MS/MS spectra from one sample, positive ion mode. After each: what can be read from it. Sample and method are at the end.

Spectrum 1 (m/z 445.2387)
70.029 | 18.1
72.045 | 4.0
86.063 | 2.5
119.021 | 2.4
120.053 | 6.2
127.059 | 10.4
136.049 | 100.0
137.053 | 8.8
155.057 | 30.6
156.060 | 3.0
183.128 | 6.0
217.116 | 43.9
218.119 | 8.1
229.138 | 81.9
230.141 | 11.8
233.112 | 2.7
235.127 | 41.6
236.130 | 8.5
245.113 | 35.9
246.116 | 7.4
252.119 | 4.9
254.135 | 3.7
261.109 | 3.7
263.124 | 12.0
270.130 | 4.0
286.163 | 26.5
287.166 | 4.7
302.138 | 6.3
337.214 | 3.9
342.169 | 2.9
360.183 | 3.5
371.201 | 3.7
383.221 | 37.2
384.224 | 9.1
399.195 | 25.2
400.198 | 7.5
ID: Likely magnesium adduct ion: MgC17H38N2O8Na+. Elutes at 205 s.

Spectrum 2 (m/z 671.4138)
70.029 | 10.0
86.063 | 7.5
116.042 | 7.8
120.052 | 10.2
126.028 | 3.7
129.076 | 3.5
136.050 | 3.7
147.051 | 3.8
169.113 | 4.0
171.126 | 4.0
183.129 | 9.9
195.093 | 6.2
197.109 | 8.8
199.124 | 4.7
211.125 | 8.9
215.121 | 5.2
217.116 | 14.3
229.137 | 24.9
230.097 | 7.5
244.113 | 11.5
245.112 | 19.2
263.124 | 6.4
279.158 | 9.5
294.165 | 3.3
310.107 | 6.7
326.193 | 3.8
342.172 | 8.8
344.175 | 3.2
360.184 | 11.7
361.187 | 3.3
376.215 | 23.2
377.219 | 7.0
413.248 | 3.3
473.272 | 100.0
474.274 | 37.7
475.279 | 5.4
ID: Ion formula probably C35H55N6O7+. This spectrum alone may not be enough to confirm it. Elutes at 211 s.
Annotated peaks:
  473.272 C20H37N6O7+ (C15H18 lost)
  376.215 C24H28N2O2+•
  360.184 C23H24N2O2+•
  310.107 C18H16NO4+
  263.124 C10H19N2O6+
  245.112 C8H15N5O4+•
  244.113 C6H18N3O7+
  230.097 C17H12N+
  195.093 C13H11N2+
  70.029 C3H4NO+

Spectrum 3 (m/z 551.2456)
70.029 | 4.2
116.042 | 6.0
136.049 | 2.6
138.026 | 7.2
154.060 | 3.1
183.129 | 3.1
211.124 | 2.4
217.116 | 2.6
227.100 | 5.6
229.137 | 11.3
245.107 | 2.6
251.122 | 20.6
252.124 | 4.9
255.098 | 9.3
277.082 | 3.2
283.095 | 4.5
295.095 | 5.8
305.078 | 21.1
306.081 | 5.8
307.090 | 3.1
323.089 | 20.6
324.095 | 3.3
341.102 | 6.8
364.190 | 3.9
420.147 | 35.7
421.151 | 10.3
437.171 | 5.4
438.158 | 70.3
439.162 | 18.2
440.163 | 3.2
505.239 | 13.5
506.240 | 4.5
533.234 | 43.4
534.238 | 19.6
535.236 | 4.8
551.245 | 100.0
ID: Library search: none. No confident formula. Precursor loses H2O to 533.234, CH2O2 to 505.239. Low-mass fragments fit 70.029 C3H4NO+. Elutes at 219 s.

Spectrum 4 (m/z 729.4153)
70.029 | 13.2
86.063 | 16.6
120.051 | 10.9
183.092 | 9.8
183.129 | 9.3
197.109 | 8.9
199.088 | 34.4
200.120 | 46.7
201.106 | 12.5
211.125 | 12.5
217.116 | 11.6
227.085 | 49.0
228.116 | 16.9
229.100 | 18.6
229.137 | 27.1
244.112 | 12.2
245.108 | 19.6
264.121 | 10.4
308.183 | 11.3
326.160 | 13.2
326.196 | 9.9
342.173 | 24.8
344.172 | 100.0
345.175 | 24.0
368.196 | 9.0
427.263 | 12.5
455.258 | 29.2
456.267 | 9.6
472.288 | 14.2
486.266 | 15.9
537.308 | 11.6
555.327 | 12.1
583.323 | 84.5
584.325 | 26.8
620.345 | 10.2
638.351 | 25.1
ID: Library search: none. No confident formula. Precursor loses C3H9NO2 to 638.351. Low-mass fragments fit 70.029 C3H4NO+. Elutes at 224 s.

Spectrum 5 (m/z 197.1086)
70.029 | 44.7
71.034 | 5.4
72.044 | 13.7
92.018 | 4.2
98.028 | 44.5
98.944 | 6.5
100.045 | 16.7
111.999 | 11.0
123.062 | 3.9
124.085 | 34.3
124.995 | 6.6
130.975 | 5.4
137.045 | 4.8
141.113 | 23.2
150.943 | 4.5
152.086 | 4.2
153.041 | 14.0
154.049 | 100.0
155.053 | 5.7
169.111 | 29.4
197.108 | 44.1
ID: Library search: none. No confident formula. Elutes at 233 s.

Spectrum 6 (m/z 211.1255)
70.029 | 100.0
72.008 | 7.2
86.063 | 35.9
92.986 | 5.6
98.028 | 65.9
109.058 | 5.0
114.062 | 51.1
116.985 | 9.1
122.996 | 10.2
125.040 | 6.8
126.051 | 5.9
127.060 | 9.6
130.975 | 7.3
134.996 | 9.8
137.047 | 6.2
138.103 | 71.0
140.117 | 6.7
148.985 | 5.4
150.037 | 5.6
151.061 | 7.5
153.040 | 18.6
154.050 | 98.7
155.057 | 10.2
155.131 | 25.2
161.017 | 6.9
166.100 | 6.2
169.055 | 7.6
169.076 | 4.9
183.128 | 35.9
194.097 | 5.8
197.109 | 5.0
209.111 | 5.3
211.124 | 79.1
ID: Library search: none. No confident formula. Elutes at 233 s.

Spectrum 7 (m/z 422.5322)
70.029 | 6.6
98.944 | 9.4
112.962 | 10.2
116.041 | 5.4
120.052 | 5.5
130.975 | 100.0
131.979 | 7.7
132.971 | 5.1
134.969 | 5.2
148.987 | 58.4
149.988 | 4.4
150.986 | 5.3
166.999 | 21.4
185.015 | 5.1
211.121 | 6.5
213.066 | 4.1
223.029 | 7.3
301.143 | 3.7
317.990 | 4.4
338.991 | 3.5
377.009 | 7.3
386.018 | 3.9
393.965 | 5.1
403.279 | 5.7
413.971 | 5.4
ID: Likely inorganic or metal-containing ion. Elutes at 244 s.

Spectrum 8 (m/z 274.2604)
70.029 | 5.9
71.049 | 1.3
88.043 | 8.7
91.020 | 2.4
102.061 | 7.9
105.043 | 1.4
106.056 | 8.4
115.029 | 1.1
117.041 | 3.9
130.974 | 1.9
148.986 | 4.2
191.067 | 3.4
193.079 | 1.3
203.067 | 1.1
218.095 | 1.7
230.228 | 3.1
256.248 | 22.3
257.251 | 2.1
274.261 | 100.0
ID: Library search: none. No confident formula. Precursor loses H2O to 256.248. Low-mass fragments fit 71.049 C4H7O+, 70.029 C3H4NO+. Elutes at 253 s.

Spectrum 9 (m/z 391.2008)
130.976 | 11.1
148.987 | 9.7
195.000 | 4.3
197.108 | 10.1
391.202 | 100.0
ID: Ion formula probably C24H27N2O3+. Elutes at 258 s.

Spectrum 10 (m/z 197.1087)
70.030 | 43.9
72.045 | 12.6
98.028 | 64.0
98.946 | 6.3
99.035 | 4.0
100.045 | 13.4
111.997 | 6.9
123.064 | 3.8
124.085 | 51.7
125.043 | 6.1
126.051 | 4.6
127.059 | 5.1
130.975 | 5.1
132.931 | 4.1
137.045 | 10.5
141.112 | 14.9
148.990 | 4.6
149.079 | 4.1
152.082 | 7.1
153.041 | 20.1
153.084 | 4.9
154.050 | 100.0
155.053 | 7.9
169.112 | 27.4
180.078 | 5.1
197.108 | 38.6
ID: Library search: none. No confident formula. Elutes at 268 s.

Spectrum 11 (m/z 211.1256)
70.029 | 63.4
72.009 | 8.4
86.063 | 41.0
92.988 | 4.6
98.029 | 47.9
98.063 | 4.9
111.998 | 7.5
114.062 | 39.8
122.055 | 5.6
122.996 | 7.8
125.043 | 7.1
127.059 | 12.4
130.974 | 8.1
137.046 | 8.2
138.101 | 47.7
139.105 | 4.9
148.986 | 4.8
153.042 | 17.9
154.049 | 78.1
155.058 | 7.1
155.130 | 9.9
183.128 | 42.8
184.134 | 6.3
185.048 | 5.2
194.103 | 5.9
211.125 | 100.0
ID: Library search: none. No confident formula. Elutes at 271 s.

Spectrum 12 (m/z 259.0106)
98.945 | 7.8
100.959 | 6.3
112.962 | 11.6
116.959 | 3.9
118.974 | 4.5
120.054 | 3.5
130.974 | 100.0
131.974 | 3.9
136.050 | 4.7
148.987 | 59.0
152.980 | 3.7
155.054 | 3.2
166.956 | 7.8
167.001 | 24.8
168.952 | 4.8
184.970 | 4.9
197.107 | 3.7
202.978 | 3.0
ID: Likely inorganic or metal-containing ion. A better scan would help confirm this. Elutes at 272 s.

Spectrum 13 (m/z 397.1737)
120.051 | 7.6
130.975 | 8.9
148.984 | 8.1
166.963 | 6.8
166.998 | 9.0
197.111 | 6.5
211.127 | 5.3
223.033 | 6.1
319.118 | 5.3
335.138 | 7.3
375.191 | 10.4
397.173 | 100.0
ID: Ion formula probably C20H26N2NaO5+. A better scan would help confirm this. Elutes at 278 s.

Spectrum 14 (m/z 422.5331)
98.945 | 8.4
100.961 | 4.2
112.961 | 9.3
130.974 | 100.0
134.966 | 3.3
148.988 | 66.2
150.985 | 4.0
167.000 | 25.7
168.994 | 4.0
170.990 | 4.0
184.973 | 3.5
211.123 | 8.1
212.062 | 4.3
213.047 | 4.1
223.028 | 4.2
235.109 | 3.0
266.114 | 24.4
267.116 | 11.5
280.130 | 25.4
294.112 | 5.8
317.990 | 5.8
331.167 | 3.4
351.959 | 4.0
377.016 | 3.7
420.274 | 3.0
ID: Likely inorganic or metal-containing ion. A better scan would help confirm this. Elutes at 278 s.

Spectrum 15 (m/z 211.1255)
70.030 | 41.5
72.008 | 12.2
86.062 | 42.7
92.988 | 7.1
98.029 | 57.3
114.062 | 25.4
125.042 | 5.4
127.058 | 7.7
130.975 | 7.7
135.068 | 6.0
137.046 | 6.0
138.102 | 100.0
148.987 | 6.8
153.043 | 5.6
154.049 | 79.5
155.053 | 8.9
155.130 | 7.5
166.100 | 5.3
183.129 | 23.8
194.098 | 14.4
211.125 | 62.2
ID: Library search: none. No confident formula. Precursor loses NH3 to 194.098, CO to 183.129. Elutes at 302 s.

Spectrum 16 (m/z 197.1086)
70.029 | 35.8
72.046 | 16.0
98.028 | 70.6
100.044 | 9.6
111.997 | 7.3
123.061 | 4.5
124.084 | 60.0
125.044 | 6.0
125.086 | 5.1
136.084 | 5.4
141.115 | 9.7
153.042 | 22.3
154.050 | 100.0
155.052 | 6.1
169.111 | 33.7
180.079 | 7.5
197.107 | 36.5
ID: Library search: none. No confident formula. Elutes at 310 s.

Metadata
Source: Staphylococcus sp.
Acquired on: impact HD
Preparation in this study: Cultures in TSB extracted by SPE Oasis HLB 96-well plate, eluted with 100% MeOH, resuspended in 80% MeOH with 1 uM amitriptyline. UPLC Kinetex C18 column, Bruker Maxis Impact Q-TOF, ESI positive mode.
Setting: human skin isolate
Medium: TSB
Material: culture extract of skin isolate
Extract: SPE HLB, 100% MeOH elution
Project: Human Skin Microbiome Isolates
